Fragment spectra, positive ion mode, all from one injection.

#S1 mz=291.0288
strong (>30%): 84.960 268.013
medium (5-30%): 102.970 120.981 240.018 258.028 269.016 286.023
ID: Reads as calcium adduct ion (CaC11H11N2O5+). Estimated probability 0.65. Observed at 153 s.

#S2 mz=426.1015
strong (>30%): 176.032 [C7H7NNaO3+] 185.042 [C6H10NaO5+] 426.101 [C16H21NNaO11+ precursor]
medium (5-30%): 85.029 [C4H5O2+] 109.029 [C6H5O2+] 113.024 [C5H5O3+] 127.040 147.046 177.038 239.058 263.126 [C13H20NaO4+] 265.114 265.145 338.084 [C13H17NNaO8+]
weak (<5%): 81.034 232.931 250.941
ID: Ion C16H21NNaO11+, likely [M+Na]+ of C16H21NO11; structure open. Estimated probability 0.78. Observed at 154 s.

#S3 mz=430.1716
strong (>30%): 147.080 [C10H11O+] 216.123 [C10H18NO4+]
medium (5-30%): 81.070 [C6H9+] 84.081 85.029 [C4H5O2+] 99.044 [C5H7O2+] 102.091 105.018 [C3H5O4+] 109.029 [C6H5O2+] 115.039 [C5H7O3+] 123.117 [C9H15+] 127.039 [C6H7O3+] 148.084 159.065 [C7H11O4+] 165.091 [C10H13O2+] 217.127
weak (<5%): 87.008 89.060 97.028 145.050 176.092 242.139
ID: Ion formula probably C19H28NO10+. Estimated probability 0.90. Observed at 154 s.

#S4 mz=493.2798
strong (>30%): 265.086 [C17H13O3+] 493.280 [C28H37N4O4+ precursor]
medium (5-30%): 84.081 [C5H10N+] 98.096 [C6H12N+] 100.076 [C5H10NO+] 112.112 [C7H14N+] 119.049 [C8H7O+] 120.057 [C8H8O+•] 129.139 [C7H17N2+] 147.044 [C9H7O2+] 155.118 [C8H15N2O+] 204.102 [C12H14NO2+] 214.191 [C11H24N3O+] 229.202 [C11H25N4O+] 251.070 [C16H11O3+] 266.090 275.175 [C16H23N2O2+] 375.240 [C20H31N4O3+] 464.253 [C27H34N3O4+]
weak (<5%): 322.143 [C20H20NO3+] 450.238 [C26H32N3O4+] 476.255 [C28H34N3O4+]
ID: Tentatively O=C1C2c3cc(ccc3OC2c2ccc(O)cc2)C2CC(O)=NCCCN1CCCCNCCCN2 or a related isomer (C28H36N4O4, [M+H]+). Class: 2-arylbenzofuran flavonoids. Estimated probability 0.51. Observed at 154 s.
Structure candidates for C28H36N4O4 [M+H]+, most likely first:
- 38% O=C1C2c3cc(ccc3OC2c2ccc(O)cc2)C2CC(O)=NCCCN1CCCCNCCCN2
- 10% O=C1CC2NCCCNCCCCN(CCCN1)C(=O)C=Cc1ccc(O)c(c1)Oc1ccc2cc1
- 5% O=C1CC2NCCCNCCCCN(CCCN1)C(=O)C1c3c(cccc32)OC1c1ccc(O)cc1
- 47% something else

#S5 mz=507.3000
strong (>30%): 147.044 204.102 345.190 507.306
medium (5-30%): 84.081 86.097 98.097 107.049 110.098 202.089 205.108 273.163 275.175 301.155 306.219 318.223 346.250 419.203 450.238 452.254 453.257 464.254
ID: Fragments with one fitting formula: 107.049 C7H7O+, 98.097 C6H12N+, 86.097 C5H12N+, 84.081 C5H10N+. Commonly read as 86.097 (leucine or isoleucine immonium), 84.081 (lysine or pipecolate immonium), though other structures fit. Observed at 155 s.

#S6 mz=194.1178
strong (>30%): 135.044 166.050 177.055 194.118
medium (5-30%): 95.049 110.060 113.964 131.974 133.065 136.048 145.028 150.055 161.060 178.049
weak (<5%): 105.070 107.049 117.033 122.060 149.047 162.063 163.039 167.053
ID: Ion formula probably C11H16NO2+. Observed at 155 s.

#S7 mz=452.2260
strong (>30%): 84.081 [C5H10N+ tetrahydropyridinium (piperidine type)] 298.201 [C16H28NO4+]
medium (5-30%): 85.029 [C4H5O2+] 123.118 127.041 147.082 166.159 [C11H20N+] 291.124 291.162 299.204 452.227 [C21H35NNaO8+ precursor]
weak (<5%): 110.098 121.030 151.113 185.045
ID: Likely COC(=O)CCC(=O)OCCN1C(C)(C)CC(OC(=O)CCC(=O)OC)CC1(C)C (C21H35NO8, [M+Na]+). This ion alone may not settle the call. Estimated probability 0.73. Observed at 156 s.

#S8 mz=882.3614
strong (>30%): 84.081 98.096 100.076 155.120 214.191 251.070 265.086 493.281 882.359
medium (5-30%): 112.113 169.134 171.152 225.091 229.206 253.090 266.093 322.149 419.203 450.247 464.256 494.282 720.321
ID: Fragments with one fitting formula: 169.134 C9H17N2O+, 100.076 C5H10NO+, 98.096 C6H12N+, 84.081 C5H10N+. Commonly read as 84.081 (lysine or pipecolate immonium), though other structures fit. Observed at 156 s.

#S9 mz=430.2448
strong (>30%): 216.123 [C10H18NO4+]
medium (5-30%): 81.070 [C6H9+] 89.060 [C4H9O2+ from *CCC(=O)OC] 99.044 [C5H7O2+] 102.091 [C5H12NO+] 115.039 [C5H7O3+ from *C(=O)CCC(=O)OC] 123.117 [C9H15+] 133.086 [C6H13O3+] 147.081 [C10H11O+] 159.065 [C7H11O4+ from *CCOC(=O)CCC(=O)OC] 217.127 430.244 [C21H36NO8+ precursor]
weak (<5%): 84.081 [C5H10N+ tetrahydropyridinium (piperidine type)] 242.139
ID: Likely COC(=O)CCC(=O)OCCN1C(C)(C)CC(OC(=O)CCC(=O)OC)CC1(C)C (C21H35NO8, [M+H]+). Class: Carboxylic acids and derivatives. Estimated probability 0.76. Observed at 156 s.
Structure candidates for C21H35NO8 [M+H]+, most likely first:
- 76% COC(=O)CCC(=O)OCCN1C(C)(C)CC(OC(=O)CCC(=O)OC)CC1(C)C
- 24% something else

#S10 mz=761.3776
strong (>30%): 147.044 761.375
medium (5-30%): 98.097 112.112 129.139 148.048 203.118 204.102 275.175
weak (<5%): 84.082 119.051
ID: Fragments with one fitting formula: 129.139 C7H17N2+, 112.112 C7H14N+. Observed at 157 s.

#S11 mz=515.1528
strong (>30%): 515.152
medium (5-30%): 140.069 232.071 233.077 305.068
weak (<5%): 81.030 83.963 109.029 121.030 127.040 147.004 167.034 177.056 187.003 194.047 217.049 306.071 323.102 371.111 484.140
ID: Ion C24H28NaO11+, likely [M+Na]+ of C24H28O11; structure open. Observed at 157 s.

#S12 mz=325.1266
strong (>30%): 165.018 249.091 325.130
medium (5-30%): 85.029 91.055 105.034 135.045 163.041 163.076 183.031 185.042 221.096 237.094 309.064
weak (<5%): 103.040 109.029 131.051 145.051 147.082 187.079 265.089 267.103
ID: Fragments with one fitting formula: 91.055 C7H7+, 85.029 C4H5O2+. Observed at 158 s.

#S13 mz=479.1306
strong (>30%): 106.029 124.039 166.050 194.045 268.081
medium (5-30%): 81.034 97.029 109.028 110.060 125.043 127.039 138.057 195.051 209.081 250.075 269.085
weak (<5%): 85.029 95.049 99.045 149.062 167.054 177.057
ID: Fragments with one fitting formula: 127.039 C6H7O3+, 124.039 C6H6NO2+, 110.060 C6H8NO+, 109.028 C6H5O2+, 97.029 C5H5O2+, 81.034 C5H5O+. Observed at 158 s.

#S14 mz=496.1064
strong (>30%): 127.000 [C3H4NaO4+] 129.140 147.044 [C9H7O2+] 169.011 [C5H6NaO5+] 169.050 [C8H9O4+] 227.053 [C8H12NaO6+] 255.052 [C14H9NO4+•] 271.047 [C14H9NO5+•] 465.089 [C18H20NNaO12+•]
medium (5-30%): 112.113 [C7H14N+] 127.040 [C6H7O3+] 140.009 140.070 141.053 149.025 155.120 183.029 [C8H7O5+] 204.104 243.051 [C10H11O7+] 275.180 335.151 466.098 [C18H21NNaO12+]
ID: Ion C19H23NNaO13+, likely [M+Na]+ of C19H23NO13; structure open. This ion alone may not settle the call. Estimated probability 0.75. Observed at 160 s.

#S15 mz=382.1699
strong (>30%): 85.029 [C4H5O2+] 89.060 [C4H9O2+] 97.029 [C5H5O2+] 105.018 [C3H5O4+] 105.070 [C8H9+] 127.041 145.051 203.128 [C10H19O4+] 221.116
medium (5-30%): 81.034 [C5H5O+] 81.070 [C6H9+] 87.009 [C3H3O3+] 93.071 [C7H9+] 109.030 109.102 [C8H13+] 120.082 139.113 159.030 207.103 219.102 [C13H15O3+] 231.052 323.130
ID: Ion C15H28NO10+, likely [M+NH4]+ of C15H24O10; structure open. Estimated probability 0.79. Observed at 160 s.

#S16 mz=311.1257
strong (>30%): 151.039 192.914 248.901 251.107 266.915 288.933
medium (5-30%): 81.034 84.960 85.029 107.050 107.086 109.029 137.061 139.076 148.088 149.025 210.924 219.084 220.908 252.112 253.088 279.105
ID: Fragments with one fitting formula: 139.076 C8H11O2+, 107.086 C8H11+, 85.029 C4H5O2+. Observed at 160 s.

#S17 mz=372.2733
strong (>30%): 109.101 [C8H13+] 119.086 [C9H11+] 133.101 [C10H13+] 135.117 [C10H15+] 166.050 175.148 [C13H19+] 193.159 [C13H21O+] 194.045 211.169 372.272 [C18H39NNaO5+ precursor]
medium (5-30%): 81.071 [C6H9+] 85.029 [C4H5O2+] 95.087 [C7H11+] 107.087 121.101 [C9H13+] 123.082 137.096 [C9H13O+] 149.134 151.114 151.148 [C11H19+] 211.135 212.176
ID: Ion C18H39NNaO5+, likely [M+Na]+ of C18H39NO5; structure open. This ion alone may not settle the call. Estimated probability 0.78. Observed at 161 s.

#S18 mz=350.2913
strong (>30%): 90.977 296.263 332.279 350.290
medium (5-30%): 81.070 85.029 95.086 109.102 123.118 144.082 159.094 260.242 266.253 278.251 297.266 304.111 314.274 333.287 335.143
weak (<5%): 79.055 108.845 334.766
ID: The ion is C18H40NO5+. This scan alone may not settle the call. Observed at 162 s.

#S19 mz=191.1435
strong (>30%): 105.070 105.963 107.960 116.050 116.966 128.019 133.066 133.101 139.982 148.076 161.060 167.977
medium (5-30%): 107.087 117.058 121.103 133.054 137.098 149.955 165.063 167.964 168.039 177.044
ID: Ion C13H19O+, likely [M+H]+ of C13H18O; structure open. Much of the strong signal is not assigned to this ion. Observed at 162 s.

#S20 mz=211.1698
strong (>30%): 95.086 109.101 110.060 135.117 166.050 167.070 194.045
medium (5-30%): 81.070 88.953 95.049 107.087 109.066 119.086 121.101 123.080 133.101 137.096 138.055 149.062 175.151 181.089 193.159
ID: Ion C13H23O2+, likely [M+H]+ of C13H22O2; structure open. Observed at 163 s.

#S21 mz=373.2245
strong (>30%): 109.101 [C8H13+] 135.117 [C10H15+] 166.050 175.148 [C13H19+] 193.159 [C13H21O+] 194.045 211.169 [C13H23O2+]
medium (5-30%): 95.086 [C7H11+] 97.102 [C7H13+] 119.087 121.102 [C9H13+] 123.081 [C8H11O+] 133.102 136.121 137.097 [C9H13O+] 147.045 [C9H7O2+] 151.150 167.055 195.050 212.057 212.175 308.965
ID: Ion formula probably C19H33O7+. Estimated probability 0.63. Observed at 163 s.

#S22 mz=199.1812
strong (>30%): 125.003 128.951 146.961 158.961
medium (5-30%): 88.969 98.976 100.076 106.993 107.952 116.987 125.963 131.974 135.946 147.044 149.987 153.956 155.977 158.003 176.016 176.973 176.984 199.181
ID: Ion formula probably C11H23N2O+. The call may need more than this one scan. Much of the strong signal is not assigned to this ion. Observed at 163 s.

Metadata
Organism: Zea mays
Acquired on: Q-Exactive
Preparation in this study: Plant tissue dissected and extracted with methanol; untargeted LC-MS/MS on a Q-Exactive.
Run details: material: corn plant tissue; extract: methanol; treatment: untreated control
Project: Corn-Bacillus Interaction V
